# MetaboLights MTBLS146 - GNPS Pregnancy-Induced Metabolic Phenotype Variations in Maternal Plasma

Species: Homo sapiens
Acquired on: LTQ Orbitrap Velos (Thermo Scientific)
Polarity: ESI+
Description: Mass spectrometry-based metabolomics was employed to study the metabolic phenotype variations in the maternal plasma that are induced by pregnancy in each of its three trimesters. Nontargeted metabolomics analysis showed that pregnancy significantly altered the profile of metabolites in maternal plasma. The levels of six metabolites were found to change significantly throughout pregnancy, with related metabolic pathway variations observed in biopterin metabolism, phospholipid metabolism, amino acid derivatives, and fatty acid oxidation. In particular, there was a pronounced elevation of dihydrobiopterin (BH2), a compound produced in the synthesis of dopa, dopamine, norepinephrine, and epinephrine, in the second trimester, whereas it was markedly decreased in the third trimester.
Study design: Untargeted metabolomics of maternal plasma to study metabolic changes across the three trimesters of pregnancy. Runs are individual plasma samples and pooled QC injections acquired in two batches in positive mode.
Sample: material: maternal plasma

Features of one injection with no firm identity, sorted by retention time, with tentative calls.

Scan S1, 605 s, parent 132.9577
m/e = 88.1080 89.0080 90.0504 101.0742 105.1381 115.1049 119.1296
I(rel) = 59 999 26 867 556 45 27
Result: Likely inorganic or metal-containing ion. A better scan would help confirm this. Estimated probability 0.69.

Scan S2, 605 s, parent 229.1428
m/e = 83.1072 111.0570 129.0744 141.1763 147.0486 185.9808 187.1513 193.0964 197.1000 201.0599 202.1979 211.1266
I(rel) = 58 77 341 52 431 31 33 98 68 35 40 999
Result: Ion formula probably C12H21O4+. A better scan would help confirm this. Much of the strong signal is not assigned to this ion.

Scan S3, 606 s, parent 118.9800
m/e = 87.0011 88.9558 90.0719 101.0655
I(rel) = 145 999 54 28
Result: Likely inorganic or metal-containing ion. A better scan would help confirm this. Estimated probability 0.78.

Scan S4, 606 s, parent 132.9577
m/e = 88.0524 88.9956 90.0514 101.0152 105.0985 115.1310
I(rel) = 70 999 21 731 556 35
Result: Likely inorganic or metal-containing ion. A better scan would help confirm this. Estimated probability 0.78.

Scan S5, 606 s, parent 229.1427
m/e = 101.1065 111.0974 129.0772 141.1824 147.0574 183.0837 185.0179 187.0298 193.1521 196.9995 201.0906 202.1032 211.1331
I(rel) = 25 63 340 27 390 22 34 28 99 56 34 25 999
label = - - - - - - - - - - - - [C12H19O3+ (H2O lost)]
Result: Likely formula C12H20O4 ([M+H]+, ion C12H21O4+). Estimated probability 0.72.

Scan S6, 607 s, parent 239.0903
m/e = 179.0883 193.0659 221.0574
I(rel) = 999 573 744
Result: Ion formula probably C12H15O5+. A better scan would help confirm this. Much of the strong signal is not assigned to this ion.

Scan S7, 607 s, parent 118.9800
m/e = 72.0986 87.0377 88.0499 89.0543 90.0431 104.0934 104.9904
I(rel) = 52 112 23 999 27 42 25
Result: Likely inorganic or metal-containing ion. A better scan would help confirm this. Estimated probability 0.78.

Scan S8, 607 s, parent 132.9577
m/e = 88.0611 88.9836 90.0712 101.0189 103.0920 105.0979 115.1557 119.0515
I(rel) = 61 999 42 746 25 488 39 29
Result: Likely inorganic or metal-containing ion. A better scan would help confirm this. Estimated probability 0.72.

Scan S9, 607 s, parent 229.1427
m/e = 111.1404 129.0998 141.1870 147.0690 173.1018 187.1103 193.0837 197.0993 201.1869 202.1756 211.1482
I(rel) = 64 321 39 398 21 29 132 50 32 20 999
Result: The ion is C12H21O4+. A better scan would help confirm this. Much of the strong signal is not assigned to this ion.

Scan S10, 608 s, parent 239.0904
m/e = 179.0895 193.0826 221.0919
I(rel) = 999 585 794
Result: Ion formula probably C12H15O5+. A better scan would help confirm this. Much of the strong signal is not assigned to this ion.

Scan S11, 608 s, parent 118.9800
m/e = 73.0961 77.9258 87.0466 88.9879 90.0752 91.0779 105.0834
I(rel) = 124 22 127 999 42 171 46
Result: Likely inorganic or metal-containing ion. A better scan would help confirm this. Estimated probability 0.77.

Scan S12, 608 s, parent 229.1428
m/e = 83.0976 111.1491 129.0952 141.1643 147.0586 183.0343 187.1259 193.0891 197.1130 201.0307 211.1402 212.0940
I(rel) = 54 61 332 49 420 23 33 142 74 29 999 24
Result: Ion formula probably C12H21O4+. A better scan would help confirm this. Much of the strong signal is not assigned to this ion.

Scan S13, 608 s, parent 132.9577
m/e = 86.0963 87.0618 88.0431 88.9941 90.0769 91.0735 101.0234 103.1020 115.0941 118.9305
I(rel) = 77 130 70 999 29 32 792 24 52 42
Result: Likely inorganic or metal-containing ion. A better scan would help confirm this. Estimated probability 0.69.

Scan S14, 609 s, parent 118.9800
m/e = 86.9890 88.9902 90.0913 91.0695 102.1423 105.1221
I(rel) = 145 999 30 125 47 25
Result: Likely inorganic or metal-containing ion. A better scan would help confirm this. Estimated probability 0.78.

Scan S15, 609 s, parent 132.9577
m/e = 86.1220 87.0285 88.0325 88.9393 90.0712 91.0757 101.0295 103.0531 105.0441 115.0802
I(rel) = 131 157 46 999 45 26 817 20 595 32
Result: Likely inorganic or metal-containing ion. A better scan would help confirm this. Estimated probability 0.73.

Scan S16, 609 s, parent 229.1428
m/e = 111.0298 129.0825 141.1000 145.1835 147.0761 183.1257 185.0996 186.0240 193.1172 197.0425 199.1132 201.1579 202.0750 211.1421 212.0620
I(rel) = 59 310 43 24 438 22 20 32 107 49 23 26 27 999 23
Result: Ion formula probably C12H21O4+. A better scan would help confirm this. Much of the strong signal is not assigned to this ion.
